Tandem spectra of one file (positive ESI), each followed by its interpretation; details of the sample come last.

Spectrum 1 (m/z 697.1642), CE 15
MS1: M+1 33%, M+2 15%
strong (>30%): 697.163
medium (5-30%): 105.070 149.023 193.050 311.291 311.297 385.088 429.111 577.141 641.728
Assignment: By mass alone: 105.070 C8H9+. No formula scored well. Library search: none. RT = 19.5 min

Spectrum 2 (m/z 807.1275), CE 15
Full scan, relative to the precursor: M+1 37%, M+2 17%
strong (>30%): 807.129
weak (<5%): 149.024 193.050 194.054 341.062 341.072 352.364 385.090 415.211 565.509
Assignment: Ion formula probably C40H32KO16+. This ion alone may not settle the call. RT = 19.5 min

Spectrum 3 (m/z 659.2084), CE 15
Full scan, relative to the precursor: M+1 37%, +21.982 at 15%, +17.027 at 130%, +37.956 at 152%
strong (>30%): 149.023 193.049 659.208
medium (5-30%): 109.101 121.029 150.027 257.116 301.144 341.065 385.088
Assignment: By mass alone: 109.101 C8H13+. No formula scored well. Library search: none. RT = 19.6 min

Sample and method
Mass spectrometer: Waters SYNAPT G2-S
